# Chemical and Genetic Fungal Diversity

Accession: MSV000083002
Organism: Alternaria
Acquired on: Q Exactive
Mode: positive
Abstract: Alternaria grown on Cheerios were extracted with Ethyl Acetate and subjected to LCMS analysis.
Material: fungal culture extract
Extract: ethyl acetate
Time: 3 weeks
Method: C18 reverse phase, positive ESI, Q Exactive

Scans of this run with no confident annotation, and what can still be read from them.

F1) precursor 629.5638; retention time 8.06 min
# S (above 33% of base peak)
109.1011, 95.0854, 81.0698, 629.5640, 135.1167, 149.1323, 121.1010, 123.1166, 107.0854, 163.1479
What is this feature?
Formula candidates: C45H73O+ (100% of fragment height). Top candidate: [M+H]+ of C45H72O. Assuming C45H73O+: peaks explained: 163.1479 C12H19+, 149.1323 C11H17+, 135.1167 C10H15+, 109.1011 C8H13+, 107.0854 C8H11+, 95.0854 C7H11+, 81.0698 C6H9+. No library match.

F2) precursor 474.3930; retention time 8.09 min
# S (above 33% of base peak)
69.0699 [C5H9+], 411.3268, 83.0855 [C6H11+]
# M (8-33%)
433.2901, 125.1325 [C9H17+], 95.0854 [C7H11+], 81.0698 [C6H9+], 57.0701 [C4H9+], 195.0990, 147.1166 [C11H15+]
Which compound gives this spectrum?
C30H52NO3+; most likely C30H48O3 as [M+NH4]+. No structure assigned.

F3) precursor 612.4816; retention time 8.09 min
# S (above 33% of base peak)
368.3515 [C23H46NO2+], 612.4817 [C35H66NO7+ precursor], 311.2939 [C20H39O2+]
# M (8-33%)
123.1167, 102.0912 [C5H12NO+], 81.0698 [C6H9+], 369.3547, 145.0493 [C6H9O4+]
# W (below 8%)
95.0854 [C7H11+], 84.0807 [C5H10N+]
Annotation?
Best ion formula, uncertain: C35H66NO7+.
Ranked candidates for C35H65NO7 [M+H]+: 20% CCCCCCCCCCCCCCCCCC(=O)OCCN1C(C)(C)CC(OC(=O)CCC(=O)OCCO)CC1(C)C (in silico) | 80% something else

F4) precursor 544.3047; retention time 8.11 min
# S (above 33% of base peak)
267.1224 [C14H19O5+], 323.1850 [C18H27O5+], 163.1115 [C11H15O+], 107.0505
# M (8-33%)
415.1745, 149.0596 [C9H9O2+], 83.0504, 476.2422 [C29H34NO5+ (C5H8 lost)], 133.1011 [C10H13+], 527.2988
Identity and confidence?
C34H42NO5+; most likely C34H41NO5 as [M+H]+. No structure assigned. A better scan would help confirm this.
Ranked candidates for C34H41NO5 [M+H]+: 21% Phomapyrrolidone C, CC1=CC2(C)C(=C(C)C3C4CC(C)CC(C)C4C4Oc5ccc(cc5)CC5(O)N=C(O)C6(OC56)C(=O)C2C43)C1C | 79% something else

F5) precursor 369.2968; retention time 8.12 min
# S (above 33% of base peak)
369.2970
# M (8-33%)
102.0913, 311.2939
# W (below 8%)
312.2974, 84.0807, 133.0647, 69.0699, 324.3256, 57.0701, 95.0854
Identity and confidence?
Low-mass fragments fit 102.0913 C5H12NO+, 95.0854 C7H11+, 84.0807 C5H10N+, 69.0699 C5H9+, 57.0701 C4H9+. Often a marker: 84.0807 (lysine or pipecolate immonium); isomers are possible. No formula scored well. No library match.

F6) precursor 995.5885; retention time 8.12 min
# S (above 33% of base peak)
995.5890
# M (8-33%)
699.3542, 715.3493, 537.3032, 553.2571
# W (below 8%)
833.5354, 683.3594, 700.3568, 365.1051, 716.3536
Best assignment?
Losses from the precursor: C6H10O5 to 833.5354. No formula scored well. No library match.

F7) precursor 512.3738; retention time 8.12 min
# S (above 33% of base peak)
368.3515, 69.0699 [C5H9+], 60.0446 [C2H6NO+], 138.0912 [C8H12NO+], 311.2939 [C20H39O2+], 73.0284 [C3H5O2+], 379.3356 [C28H43+], 156.1017 [C8H14NO2+]
# M (8-33%)
83.0854 [C6H11+], 81.0698 [C6H9+]
What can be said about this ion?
Best ion formula, uncertain: C32H50NO4+. A better scan would help confirm this.
Ranked candidates for C32H49NO4 [M+H]+: 18% 1-(ergostan-3beta-yl)-aspartate, CC(C)C(C)C=CC(C)C1CCC2C3=CC=C4CC(OC(=O)C(N)CC(=O)O)CCC4(C)C3CCC21C | 82% something else

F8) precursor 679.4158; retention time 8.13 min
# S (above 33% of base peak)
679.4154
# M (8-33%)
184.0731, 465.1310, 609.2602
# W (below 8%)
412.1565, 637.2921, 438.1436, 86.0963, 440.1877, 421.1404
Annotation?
Low-mass fragments fit 86.0963 C5H12N+. No formula scored well. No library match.
